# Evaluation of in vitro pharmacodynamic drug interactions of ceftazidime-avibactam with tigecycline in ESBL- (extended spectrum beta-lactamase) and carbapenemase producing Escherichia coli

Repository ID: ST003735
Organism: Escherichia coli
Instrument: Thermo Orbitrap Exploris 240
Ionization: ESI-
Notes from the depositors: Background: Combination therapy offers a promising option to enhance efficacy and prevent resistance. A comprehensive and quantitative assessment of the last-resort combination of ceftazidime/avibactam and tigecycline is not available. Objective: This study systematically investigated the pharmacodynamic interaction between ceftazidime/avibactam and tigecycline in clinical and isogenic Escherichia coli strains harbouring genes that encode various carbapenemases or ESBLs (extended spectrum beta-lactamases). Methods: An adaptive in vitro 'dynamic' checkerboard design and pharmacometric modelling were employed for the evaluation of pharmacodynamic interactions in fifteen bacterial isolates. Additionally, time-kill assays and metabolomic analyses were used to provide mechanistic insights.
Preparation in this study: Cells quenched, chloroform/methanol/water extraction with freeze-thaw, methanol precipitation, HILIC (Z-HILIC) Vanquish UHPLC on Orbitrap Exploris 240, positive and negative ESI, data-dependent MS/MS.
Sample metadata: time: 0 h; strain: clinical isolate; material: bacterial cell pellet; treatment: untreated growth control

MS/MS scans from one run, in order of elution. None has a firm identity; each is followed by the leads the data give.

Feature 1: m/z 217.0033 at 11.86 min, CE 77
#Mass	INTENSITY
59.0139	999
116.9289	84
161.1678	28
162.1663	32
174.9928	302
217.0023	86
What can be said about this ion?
Tentative formulas, best first: C4H11O6P2- (71% of fragment height). Losses from the precursor: C2H2O to 174.9928.

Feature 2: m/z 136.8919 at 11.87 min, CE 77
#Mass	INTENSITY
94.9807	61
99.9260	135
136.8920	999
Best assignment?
Likely inorganic or metal-containing ion. A better scan would help confirm this. Confidence 0.68.

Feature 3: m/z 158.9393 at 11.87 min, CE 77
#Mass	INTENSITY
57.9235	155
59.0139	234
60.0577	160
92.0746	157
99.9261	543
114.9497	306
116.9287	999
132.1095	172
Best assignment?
Likely inorganic or metal-containing ion. Confidence 0.80.

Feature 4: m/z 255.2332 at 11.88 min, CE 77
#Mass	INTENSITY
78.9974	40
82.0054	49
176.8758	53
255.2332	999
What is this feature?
Tentative composition C16H31O2-.

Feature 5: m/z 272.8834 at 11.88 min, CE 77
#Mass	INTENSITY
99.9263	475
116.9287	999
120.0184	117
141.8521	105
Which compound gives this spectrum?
Likely inorganic or metal-containing ion. A better scan would help confirm this. Confidence 0.78.

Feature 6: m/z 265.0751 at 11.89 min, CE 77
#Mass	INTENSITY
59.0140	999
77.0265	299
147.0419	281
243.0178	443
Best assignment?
Ion formula C10H17O6S-; adduct and structure open. A better scan would help confirm this. Some main peaks are unassigned, so the spectrum may be mixed.

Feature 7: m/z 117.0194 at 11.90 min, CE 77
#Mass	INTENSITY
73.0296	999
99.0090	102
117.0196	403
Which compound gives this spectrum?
Tentatively Succinic acid, O=C(O)CCC(=O)O (C4H6O4, [M-H]-). Confidence 0.58.
Assigned peaks: 117.0196 C4H5O4- (precursor) | 99.0090 C4H3O3- (loss of H2O) | 73.0296 C3H5O2- (loss of CO2)
Candidates for C4H6O4 [M-H]-, with the chance of each: Succinic acid, O=C(O)CCC(=O)O, p=0.58 | other, p=0.42

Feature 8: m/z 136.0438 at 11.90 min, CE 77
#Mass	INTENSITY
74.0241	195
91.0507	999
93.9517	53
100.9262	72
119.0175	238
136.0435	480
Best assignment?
Tentative composition C4H10NO2S-.

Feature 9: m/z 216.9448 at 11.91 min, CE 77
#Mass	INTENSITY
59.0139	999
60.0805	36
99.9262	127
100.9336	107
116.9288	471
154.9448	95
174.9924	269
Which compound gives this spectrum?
Likely inorganic or metal-containing ion. A better scan would help confirm this. Confidence 0.78. The spectrum may be mixed.

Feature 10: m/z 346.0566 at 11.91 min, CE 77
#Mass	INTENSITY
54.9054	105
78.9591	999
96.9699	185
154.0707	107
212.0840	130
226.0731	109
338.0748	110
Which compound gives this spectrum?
Likely formula C10H14N5O7P ([M-H]-, ion C10H13N5O7P-). A better scan would help confirm this. Confidence 0.82.
Assigned peaks: 96.9699 H2O4P- | 78.9591 O3P-
Candidates for C10H14N5O7P [M-H]-, with the chance of each: 2'-Deoxyguanosine 5'-monophosphate, Nc1nc(O)c2ncn(C3CC(O)C(COP(=O)(O)O)O3)c2n1, p=0.30 | adenosine 5'-monophosphate, Nc1ncnc2c1ncn2C1OC(COP(=O)(O)O)C(O)C1O, p=0.18 | Zidovudine monophosphate, Cc1cn(C2CC(N=[N+]=[N-])C(COP(=O)(O)O)O2)c(=O)nc1O, p=0.10 | other, p=0.42

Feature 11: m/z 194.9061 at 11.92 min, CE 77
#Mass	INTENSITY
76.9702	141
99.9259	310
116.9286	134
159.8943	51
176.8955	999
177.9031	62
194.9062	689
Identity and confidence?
Likely inorganic or metal-containing ion. Confidence 0.80.

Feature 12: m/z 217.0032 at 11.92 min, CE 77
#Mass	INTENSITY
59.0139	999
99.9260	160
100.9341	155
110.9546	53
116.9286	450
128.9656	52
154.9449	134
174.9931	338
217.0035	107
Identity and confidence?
Losses from the precursor: C2H2O to 174.9931.

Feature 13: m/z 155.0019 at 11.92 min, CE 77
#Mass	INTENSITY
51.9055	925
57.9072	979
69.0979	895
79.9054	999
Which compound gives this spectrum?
Likely inorganic or metal-containing ion. Confidence 0.65.

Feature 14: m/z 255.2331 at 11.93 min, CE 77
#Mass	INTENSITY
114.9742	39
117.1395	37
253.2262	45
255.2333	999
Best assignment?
Tentative composition C16H31O2-.

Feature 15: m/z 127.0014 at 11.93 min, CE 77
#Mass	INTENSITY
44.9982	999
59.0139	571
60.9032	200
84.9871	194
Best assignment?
Reads as salt cluster ion (C3H4O4Na-). A better scan would help confirm this. Confidence 0.95.
